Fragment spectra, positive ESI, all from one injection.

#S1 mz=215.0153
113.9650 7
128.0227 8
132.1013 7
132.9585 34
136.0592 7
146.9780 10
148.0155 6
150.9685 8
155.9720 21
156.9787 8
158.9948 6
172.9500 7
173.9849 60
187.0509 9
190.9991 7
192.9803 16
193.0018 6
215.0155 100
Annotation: Reads as inorganic or metal-containing ion. It comes off at 0.5 min.

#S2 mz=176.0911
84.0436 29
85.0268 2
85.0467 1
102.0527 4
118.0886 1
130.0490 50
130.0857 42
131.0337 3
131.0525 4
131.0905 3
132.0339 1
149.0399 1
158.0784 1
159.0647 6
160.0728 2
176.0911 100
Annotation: [M+H]+ of C7H13NO4, probably Poly(gamma-ethyl L-glutamate), CCOC(=O)CCC(N)C(=O)O. Class: Carboxylic acids and derivatives. It comes off at 0.3 min.
Peak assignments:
176.0911: C7H14NO4+ precursor
159.0647: C7H11O4+ (NH3 lost)
131.0337: C5H7O4+ (C2H7N lost)
130.0857: C6H12NO2+ (CH2O2 lost)
130.0490: C5H8NO3+ (C2H6O lost)
84.0436: C4H6NO+ (C3H8O3 lost)
Structure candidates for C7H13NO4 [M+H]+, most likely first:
Poly(gamma-ethyl L-glutamate), CCOC(=O)CCC(N)C(=O)O 0.76
not listed 0.24

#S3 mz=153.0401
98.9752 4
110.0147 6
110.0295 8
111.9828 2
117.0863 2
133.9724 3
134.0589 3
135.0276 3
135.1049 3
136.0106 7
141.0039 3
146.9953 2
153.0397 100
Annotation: Likely formula C5H4N4O2 ([M+H]+, ion C5H5N4O2+). It comes off at 0.5 min.

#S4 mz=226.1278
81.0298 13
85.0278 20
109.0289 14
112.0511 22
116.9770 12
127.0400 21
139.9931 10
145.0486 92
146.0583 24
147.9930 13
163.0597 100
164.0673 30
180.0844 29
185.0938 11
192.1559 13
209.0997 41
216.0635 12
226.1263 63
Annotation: [M+NH4]+ of C8H16O6; a weak lead is Eleutheroside C, CCOC1OC(CO)C(O)C(O)C1O or something close to it. It comes off at 0.5 min.
Peak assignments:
226.1263: C8H20NO6+ precursor
163.0597: C6H11O5+ (C2H9NO lost)
145.0486: C6H9O4+ (C2H11NO2 lost)
85.0278: C4H5O2+
Structure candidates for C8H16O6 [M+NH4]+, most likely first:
Eleutheroside C, CCOC1OC(CO)C(O)C(O)C1O 0.50
not listed 0.50

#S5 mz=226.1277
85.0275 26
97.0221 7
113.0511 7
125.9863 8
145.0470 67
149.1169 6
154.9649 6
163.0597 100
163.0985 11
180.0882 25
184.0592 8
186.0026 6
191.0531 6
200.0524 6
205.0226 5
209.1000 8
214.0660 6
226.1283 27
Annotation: Best ion formula, uncertain: C8H20NO6+. This scan alone may not settle the call. It comes off at 0.5 min.
Peak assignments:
226.1283: C8H20NO6+ precursor
209.1000: C8H17O6+ (NH3 lost)
163.0597: C6H11O5+ (C2H9NO lost)
149.1169: C7H17O3+ (CH3NO3 lost)
85.0275: C4H5O2+
Structure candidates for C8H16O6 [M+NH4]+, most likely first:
Eleutheroside C, CCOC1OC(CO)C(O)C(O)C1O 0.30
Ethyl alpha-fructofuranoside, CCOC1(CO)OC(CO)C(O)C1O 0.03
not listed 0.67

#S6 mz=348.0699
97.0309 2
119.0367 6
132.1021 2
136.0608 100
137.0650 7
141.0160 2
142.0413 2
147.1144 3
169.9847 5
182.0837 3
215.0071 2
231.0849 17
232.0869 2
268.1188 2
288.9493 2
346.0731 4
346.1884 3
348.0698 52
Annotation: Likely formula C10H14N5O7P ([M+H]+, ion C10H15N5O7P+). It comes off at 0.4 min.
Peak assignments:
348.0698: C10H15N5O7P+ precursor
136.0608: C5H6N5+
Structure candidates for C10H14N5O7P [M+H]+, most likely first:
2'-Adenylic acid, Nc1ncnc2c1ncn2C1OC(CO)C(O)C1OP(=O)(O)O 0.10
2'-Deoxyguanosine 5'-monophosphate, Nc1nc(O)c2ncn(C3CC(O)C(COP(=O)(O)O)O3)c2n1 0.08
3'-AMP, Nc1ncnc2c1ncn2C1OC(CO)C(OP(=O)(O)O)C1O 0.05
N=c1ncn(C2OC(COP(=O)(O)O)C(O)C2O)c2nc[nH]c12 0.04
not listed 0.73

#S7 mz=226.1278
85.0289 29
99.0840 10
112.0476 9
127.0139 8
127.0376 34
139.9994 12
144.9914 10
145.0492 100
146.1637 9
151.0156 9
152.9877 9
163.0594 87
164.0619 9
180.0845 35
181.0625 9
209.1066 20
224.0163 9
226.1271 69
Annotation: Best ion formula, uncertain: C8H20NO6+. It comes off at 0.5 min.
Peak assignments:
226.1271: C8H20NO6+ precursor
163.0594: C6H11O5+ (C2H9NO lost)
145.0492: C6H9O4+ (C2H11NO2 lost)
127.0376: C6H7O3+ (C2H13NO3 lost)
85.0289: C4H5O2+

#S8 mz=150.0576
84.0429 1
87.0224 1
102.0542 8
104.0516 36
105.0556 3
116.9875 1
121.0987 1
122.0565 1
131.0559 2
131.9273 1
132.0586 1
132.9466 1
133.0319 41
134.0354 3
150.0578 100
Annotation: [M+H]+ of C5H11NO2S, probably Methionine, CSCCC(N)C(=O)O. Class: Carboxylic acids and derivatives. This scan alone may not settle the call. It comes off at 0.4 min.
Peak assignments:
150.0578: C5H12NO2S+ precursor
133.0319: C5H9O2S+ (NH3 lost)
104.0516: C4H10NS+ (CH2O2 lost)
102.0542: C4H8NO2+ (CH4S lost)
Structure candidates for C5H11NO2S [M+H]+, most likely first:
Methionine, CSCCC(N)C(=O)O 0.81
not listed 0.19

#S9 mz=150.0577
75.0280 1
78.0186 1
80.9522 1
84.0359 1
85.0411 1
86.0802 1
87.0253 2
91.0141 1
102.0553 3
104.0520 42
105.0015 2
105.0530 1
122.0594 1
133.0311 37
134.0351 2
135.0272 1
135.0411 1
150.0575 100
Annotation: [M+H]+ of C5H11NO2S, probably Methionine, CSCCC(N)C(=O)O. This scan alone may not settle the call. It comes off at 0.3 min.
Peak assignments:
150.0575: C5H12NO2S+ precursor
133.0311: C5H9O2S+ (NH3 lost)
104.0520: C4H10NS+ (CH2O2 lost)
102.0553: C4H8NO2+ (CH4S lost)
87.0253: C4H7S+ (CH5NO2 lost)
Structure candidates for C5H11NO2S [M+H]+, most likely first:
Methionine, CSCCC(N)C(=O)O 0.81
not listed 0.19

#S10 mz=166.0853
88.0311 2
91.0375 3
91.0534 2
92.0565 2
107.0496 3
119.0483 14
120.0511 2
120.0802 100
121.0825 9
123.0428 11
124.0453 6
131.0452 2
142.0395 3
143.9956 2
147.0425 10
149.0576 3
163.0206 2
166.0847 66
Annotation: [M+H]+ of C9H11NO2, probably Phenylalanine, NC(Cc1ccccc1)C(=O)O. This scan alone may not settle the call. It comes off at 0.5 min.
Peak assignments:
166.0847: C9H12NO2+ precursor
123.0428: C7H7O2+ (C2H5N lost)
120.0802: C8H10N+ phenylalanine immonium
119.0483: C8H7O+ (CH5NO lost)
Structure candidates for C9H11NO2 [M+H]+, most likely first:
Phenylalanine, NC(Cc1ccccc1)C(=O)O 0.88
not listed 0.12

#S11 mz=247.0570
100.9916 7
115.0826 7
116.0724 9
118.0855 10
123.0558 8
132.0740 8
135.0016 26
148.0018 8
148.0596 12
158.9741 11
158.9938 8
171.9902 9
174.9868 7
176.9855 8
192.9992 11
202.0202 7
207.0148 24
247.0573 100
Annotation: Fragments with one fitting formula: 148.0596 C5H10NO4+, 118.0855 C5H12NO2+. Formula: undetermined. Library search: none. It comes off at 0.4 min.

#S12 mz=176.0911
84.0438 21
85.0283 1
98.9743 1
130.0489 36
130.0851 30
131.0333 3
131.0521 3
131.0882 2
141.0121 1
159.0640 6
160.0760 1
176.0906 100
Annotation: [M+H]+ of C7H13NO4, probably Poly(gamma-ethyl L-glutamate), CCOC(=O)CCC(N)C(=O)O. It comes off at 0.4 min.
Peak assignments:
176.0906: C7H14NO4+ precursor
159.0640: C7H11O4+ (NH3 lost)
131.0333: C5H7O4+ (C2H7N lost)
130.0851: C6H12NO2+ (CH2O2 lost)
130.0489: C5H8NO3+ (C2H6O lost)
84.0438: C4H6NO+ (C3H8O3 lost)
Structure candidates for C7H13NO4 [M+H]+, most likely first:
Poly(gamma-ethyl L-glutamate), CCOC(=O)CCC(N)C(=O)O 0.76
not listed 0.24

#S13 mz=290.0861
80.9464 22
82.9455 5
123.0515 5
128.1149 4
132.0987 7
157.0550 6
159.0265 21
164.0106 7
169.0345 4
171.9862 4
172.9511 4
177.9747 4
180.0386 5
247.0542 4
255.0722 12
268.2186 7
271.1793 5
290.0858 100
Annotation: Best ion formula, uncertain: C10H13N5NaO4+. Another ion of the same compound would help confirm this. It comes off at 0.4 min.

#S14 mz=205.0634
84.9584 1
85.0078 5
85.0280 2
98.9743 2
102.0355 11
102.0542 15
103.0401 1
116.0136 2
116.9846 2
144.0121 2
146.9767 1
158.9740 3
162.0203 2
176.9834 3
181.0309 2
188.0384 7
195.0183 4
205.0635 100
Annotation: Composition C7H13N2O3S+; not identified further. This scan alone may not settle the call. It comes off at 0.5 min.

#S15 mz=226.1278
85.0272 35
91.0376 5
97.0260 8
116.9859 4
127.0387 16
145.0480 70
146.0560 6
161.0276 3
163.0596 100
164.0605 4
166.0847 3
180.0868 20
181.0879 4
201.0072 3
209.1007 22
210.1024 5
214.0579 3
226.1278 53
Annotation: [M+NH4]+ of C8H16O6; a weak lead is Eleutheroside C, CCOC1OC(CO)C(O)C(O)C1O or something close to it. Class: Organooxygen compounds. It comes off at 0.6 min.
Peak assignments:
226.1278: C8H20NO6+ precursor
209.1007: C8H17O6+ (NH3 lost)
163.0596: C6H11O5+ (C2H9NO lost)
145.0480: C6H9O4+ (C2H11NO2 lost)
127.0387: C6H7O3+ (C2H13NO3 lost)
91.0376: C3H7O3+
85.0272: C4H5O2+
Structure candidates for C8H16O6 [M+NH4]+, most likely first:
Eleutheroside C, CCOC1OC(CO)C(O)C(O)C1O 0.65
Ethyl alpha-fructofuranoside, CCOC1(CO)OC(CO)C(O)C1O 0.06
not listed 0.29

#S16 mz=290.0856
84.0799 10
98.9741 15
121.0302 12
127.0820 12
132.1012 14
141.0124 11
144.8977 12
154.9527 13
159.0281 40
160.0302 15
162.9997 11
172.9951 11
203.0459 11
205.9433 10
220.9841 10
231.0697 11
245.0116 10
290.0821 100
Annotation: Fragments with one fitting formula: 159.0281 C6H7O5+, 132.1012 C6H14NO2+, 84.0799 C5H10N+. Often a marker: 84.0799 (lysine or pipecolate immonium); isomers are possible. Formula: undetermined. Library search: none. It comes off at 0.5 min.

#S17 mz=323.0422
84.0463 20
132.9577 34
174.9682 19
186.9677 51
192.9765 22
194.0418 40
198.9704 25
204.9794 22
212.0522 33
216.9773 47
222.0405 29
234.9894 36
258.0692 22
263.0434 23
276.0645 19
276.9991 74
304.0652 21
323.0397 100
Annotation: Precursor loses C2H6O to 276.9991. Formula: undetermined. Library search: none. It comes off at 0.7 min.

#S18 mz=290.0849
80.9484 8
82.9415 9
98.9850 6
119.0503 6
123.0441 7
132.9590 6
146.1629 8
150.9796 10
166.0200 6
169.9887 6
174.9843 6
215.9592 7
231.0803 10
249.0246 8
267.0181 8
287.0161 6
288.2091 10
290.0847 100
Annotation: Composition C10H13N5NaO4+; not identified further. Another ion of the same compound would help confirm this. It comes off at 0.5 min.

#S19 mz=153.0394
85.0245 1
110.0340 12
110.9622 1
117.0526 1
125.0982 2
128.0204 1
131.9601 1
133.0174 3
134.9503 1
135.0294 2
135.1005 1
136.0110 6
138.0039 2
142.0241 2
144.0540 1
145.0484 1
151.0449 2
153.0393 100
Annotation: Precursor loses H2O to 135.0294, HNCO to 110.0340. Fragments with one fitting formula: 135.0294 C5H3N4O+, 110.0340 C4H4N3O+. Formula: undetermined. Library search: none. It comes off at 0.6 min.

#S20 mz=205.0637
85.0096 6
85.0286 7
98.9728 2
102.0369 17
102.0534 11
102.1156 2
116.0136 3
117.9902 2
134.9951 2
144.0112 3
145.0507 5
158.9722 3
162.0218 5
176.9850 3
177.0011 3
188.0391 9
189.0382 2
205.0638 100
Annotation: Likely formula C7H12N2O3S ([M+H]+, ion C7H13N2O3S+). Class: Carboxylic acids and derivatives. This scan alone may not settle the call. It comes off at 0.5 min.
Peak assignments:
205.0638: C7H13N2O3S+ precursor
162.0218: C5H8NO3S+ (C2H5N lost)
144.0112: C5H6NO2S+ (C2H7NO lost)
102.0534: C4H8NO2+
102.0369: C4H8NS+
85.0286: C4H5O2+
85.0096: C4H5S+
Structure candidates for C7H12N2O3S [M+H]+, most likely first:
2-[(2-methyl-1,3-thiazolidine-4-carbonyl)amino]acetic acid, CC1NC(C(=O)NCC(=O)O)CS1 0.27
not listed 0.73

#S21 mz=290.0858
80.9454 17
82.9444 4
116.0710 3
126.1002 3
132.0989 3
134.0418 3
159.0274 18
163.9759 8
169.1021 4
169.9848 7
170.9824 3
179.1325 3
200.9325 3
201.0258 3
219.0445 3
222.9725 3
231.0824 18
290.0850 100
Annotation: Composition C10H13N5NaO4+; not identified further. Another ion of the same compound would help confirm this. It comes off at 0.4 min.

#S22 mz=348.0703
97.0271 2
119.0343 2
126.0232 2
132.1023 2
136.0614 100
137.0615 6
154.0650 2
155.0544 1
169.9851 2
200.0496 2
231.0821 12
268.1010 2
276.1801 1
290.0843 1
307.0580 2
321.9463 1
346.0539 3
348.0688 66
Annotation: [M+H]+ of C10H14N5O7P; a weak lead is adenosine 5'-monophosphate, Nc1ncnc2c1ncn2C1OC(COP(=O)(O)O)C(O)C1O or something close to it. It comes off at 0.4 min.
Peak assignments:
348.0688: C10H15N5O7P+ precursor
136.0614: C5H6N5+
Structure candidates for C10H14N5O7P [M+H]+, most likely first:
adenosine 5'-monophosphate, Nc1ncnc2c1ncn2C1OC(COP(=O)(O)O)C(O)C1O 0.10
3'-AMP, Nc1ncnc2c1ncn2C1OC(CO)C(OP(=O)(O)O)C1O 0.07
2'-Adenylic acid, Nc1ncnc2c1ncn2C1OC(CO)C(O)C1OP(=O)(O)O 0.07
not listed 0.76

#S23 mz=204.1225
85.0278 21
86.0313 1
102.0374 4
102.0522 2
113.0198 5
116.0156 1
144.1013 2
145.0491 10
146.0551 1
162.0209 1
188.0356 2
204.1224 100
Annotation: Composition C9H18NO4+; not identified further. This scan alone may not settle the call. It comes off at 0.3 min.
Peak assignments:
204.1224: C9H18NO4+ precursor
145.0491: C6H9O4+ (C3H9N lost)
144.1013: C7H14NO2+ (C2H4O2 lost)
85.0278: C4H5O2+
Structure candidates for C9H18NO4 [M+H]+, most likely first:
Acetylcarnitine, CC(=O)OC(CC(=O)O)C[N+](C)(C)C 0.30
not listed 0.70

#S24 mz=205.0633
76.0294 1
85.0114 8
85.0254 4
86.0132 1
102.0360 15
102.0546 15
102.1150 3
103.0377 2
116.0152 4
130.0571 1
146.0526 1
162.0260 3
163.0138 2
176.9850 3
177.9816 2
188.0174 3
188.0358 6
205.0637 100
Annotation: Likely formula C7H12N2O3S ([M+H]+, ion C7H13N2O3S+). Class: Carboxylic acids and derivatives. This scan alone may not settle the call. It comes off at 0.5 min.
Peak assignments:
205.0637: C7H13N2O3S+ precursor
188.0358: C7H10NO3S+ (NH3 lost)
116.0152: C4H6NOS+ (C3H7NO2 lost)
102.0546: C4H8NO2+
102.0360: C4H8NS+
Structure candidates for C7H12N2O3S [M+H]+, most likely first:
2-[(2-methyl-1,3-thiazolidine-4-carbonyl)amino]acetic acid, CC1NC(C(=O)NCC(=O)O)CS1 0.27
not listed 0.73

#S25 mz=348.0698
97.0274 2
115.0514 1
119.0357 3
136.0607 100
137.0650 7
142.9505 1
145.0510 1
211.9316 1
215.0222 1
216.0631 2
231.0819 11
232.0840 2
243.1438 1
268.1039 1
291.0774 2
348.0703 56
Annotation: [M+H]+ of C10H14N5O7P, probably adenosine 5'-monophosphate, Nc1ncnc2c1ncn2C1OC(COP(=O)(O)O)C(O)C1O. It comes off at 0.5 min.
Peak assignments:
348.0703: C10H15N5O7P+ precursor
136.0607: C5H6N5+ protonated adenine
Structure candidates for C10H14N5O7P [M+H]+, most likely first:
adenosine 5'-monophosphate, Nc1ncnc2c1ncn2C1OC(COP(=O)(O)O)C(O)C1O 0.75
2'-Adenylic acid, Nc1ncnc2c1ncn2C1OC(CO)C(O)C1OP(=O)(O)O 0.04
3'-AMP, Nc1ncnc2c1ncn2C1OC(CO)C(OP(=O)(O)O)C1O 0.03
not listed 0.18

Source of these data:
Sample origin: Mus musculus
Instrument: maXis
Dataset: CalTech murine model autism study
Keywords: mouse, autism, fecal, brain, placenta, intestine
